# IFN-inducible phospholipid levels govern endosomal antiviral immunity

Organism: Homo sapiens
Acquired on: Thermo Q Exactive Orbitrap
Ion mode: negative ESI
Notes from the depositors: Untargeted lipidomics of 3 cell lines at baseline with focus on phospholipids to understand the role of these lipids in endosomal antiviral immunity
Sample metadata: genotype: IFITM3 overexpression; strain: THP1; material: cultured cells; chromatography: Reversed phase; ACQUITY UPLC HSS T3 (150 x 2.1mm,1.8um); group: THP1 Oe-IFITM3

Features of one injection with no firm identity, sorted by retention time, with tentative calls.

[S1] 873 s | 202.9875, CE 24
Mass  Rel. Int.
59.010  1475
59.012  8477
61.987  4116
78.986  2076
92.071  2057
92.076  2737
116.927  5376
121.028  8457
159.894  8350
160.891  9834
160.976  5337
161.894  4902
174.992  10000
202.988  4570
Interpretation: Reads as inorganic or metal-containing ion. This scan alone may not settle the call.

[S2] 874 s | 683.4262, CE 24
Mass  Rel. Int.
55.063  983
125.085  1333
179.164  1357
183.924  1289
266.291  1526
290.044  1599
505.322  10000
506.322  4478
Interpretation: Candidate ion formulas, none certain: C34H59N4O10- (63% of fragment height). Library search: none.

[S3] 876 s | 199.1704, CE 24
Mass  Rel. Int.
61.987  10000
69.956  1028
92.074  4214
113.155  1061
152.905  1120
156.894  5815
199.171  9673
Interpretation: Reads as inorganic or metal-containing ion. The spectrum may be mixed.

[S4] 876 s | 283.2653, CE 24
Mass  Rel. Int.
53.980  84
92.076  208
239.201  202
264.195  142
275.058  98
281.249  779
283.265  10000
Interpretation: Ion formula C18H35O2-; adduct and structure open. May be an in-source fragment.

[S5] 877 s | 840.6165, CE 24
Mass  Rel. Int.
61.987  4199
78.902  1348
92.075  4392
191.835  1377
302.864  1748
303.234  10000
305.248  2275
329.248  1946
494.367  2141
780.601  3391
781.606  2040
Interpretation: Tentative composition C47H87NO9P-.

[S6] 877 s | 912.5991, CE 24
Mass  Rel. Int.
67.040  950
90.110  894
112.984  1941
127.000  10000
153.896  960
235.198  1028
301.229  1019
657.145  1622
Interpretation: Tentative composition C47H88NNaO12P-. Another ion of the same compound would help confirm this.

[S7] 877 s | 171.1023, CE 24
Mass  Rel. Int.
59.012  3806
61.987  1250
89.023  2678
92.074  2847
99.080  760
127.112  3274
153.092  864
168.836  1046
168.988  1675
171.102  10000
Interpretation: Mass differences fit CO2 to 127.112. No confident formula. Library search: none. The spectrum may be mixed.

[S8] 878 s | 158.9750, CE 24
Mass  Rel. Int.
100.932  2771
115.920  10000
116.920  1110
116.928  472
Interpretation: Reads as inorganic or metal-containing ion.

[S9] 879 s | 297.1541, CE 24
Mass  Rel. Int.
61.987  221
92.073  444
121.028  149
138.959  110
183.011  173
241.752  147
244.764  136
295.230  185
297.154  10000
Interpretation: Ion formula C16H25O3S-; adduct and structure open. This scan alone may not settle the call.

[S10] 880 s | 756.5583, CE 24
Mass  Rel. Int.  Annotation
61.987  4172
92.076  10000
268.231  2625
279.234  4700  C18H31O2-
281.249  9082  C18H33O2-
293.250  6025  C19H33O2-
295.265  5776  C19H35O2-
310.374  3301
419.802  3315
428.346  2859
545.618  3306
625.919  3396
Interpretation: Tentative composition C42H79NO8P-. Class: Glycerophospholipids.

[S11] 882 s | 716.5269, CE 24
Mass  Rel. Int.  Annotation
53.975  649
61.987  768
87.035  833
92.074  1385
200.917  858
253.218  10000  C16H29O2-
254.220  1048
255.233  3579  C16H31O2-
281.250  9229  C18H33O2-
282.252  925
283.265  3262  C18H35O2-
405.288  1064
531.427  827
611.715  874
Interpretation: Likely formula C39H76NO8P ([M-H]-, ion C39H75NO8P-). Class: Glycerophospholipids.

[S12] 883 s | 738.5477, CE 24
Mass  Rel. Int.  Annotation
61.987  1498
75.014  1422
88.973  1301
94.068  1575
138.974  1453
227.202  3428  C14H27O2-
291.234  7188  C19H31O2-
305.250  10000  C20H33O2-
306.253  1865
650.757  1921
Interpretation: Tentative composition C42H77NO7P-. Class: Glycerophospholipids.

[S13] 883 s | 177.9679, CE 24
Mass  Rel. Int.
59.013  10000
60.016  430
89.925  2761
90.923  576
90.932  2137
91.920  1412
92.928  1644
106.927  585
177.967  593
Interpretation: Reads as inorganic or metal-containing ion.

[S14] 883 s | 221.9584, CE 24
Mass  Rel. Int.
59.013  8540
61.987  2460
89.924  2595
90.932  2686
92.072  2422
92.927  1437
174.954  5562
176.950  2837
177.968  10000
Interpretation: Reads as inorganic or metal-containing ion.

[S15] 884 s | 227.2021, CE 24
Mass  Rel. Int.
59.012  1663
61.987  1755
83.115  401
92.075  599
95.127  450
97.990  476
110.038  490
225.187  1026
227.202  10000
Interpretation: Tentative composition C14H27O2-. May be an in-source fragment.

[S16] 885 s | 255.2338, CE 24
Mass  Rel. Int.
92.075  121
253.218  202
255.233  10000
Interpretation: Tentative composition C16H31O2-. May be an in-source fragment.

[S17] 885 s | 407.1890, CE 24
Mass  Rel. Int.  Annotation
61.987  1490
323.142  1277
325.185  10000  C18H29O3S- (loss of C2H3NaO2)
339.201  9385  C19H31O3S- (loss of CHNaO2)
340.206  1504
Interpretation: Tentative composition C20H32NaO5S-. Another ion of the same compound would help confirm this.

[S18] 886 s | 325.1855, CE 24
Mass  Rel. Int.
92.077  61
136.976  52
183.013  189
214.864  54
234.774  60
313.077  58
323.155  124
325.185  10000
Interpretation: Ion formula C18H29O3S-; adduct and structure open. This scan alone may not settle the call.

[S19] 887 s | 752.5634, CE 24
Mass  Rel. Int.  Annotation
92.072  1287  C3H10NO2-
227.201  643  C14H27O2-
241.217  1019  C15H29O2-
253.217  923  C16H29O2-
255.232  1016
259.242  815
279.234  1438  C18H31O2-
303.234  10000  C20H31O2-
304.236  2715
305.250  8384  C20H33O2-
306.255  1017
307.266  598  C20H35O2-
333.280  828  C22H37O2-
365.855  519
464.314  1283  C23H47NO6P-
465.319  553
466.330  560  C23H49NO6P-
752.562  1412  precursor
Interpretation: Likely formula C43H80NO7P ([M-H]-, ion C43H79NO7P-). Class: Glycerophospholipids.

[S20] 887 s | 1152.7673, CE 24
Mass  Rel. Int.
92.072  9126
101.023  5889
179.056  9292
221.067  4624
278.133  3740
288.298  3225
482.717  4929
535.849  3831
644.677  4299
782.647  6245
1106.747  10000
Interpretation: Tentative composition C59H110NO20-.

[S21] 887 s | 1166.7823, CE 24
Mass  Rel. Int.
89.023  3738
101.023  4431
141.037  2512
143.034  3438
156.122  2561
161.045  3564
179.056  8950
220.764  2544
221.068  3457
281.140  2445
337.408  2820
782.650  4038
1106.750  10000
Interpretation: Ion formula C60H112NO20-; adduct and structure open.

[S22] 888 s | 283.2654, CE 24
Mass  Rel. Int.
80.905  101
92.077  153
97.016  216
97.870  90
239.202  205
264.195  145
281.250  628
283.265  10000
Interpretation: Ion formula C18H35O2-; adduct and structure open. May be an in-source fragment.

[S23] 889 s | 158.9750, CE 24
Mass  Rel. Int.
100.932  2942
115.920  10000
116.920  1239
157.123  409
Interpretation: Reads as inorganic or metal-containing ion.

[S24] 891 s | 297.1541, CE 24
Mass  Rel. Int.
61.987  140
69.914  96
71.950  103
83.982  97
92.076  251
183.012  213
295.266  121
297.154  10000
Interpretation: Ion formula C16H25O3S-; adduct and structure open. This scan alone may not settle the call.

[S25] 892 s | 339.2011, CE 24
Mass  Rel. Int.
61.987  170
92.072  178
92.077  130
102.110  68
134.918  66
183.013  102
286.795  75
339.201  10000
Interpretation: Tentative composition C19H31O3S-. This scan alone may not settle the call.
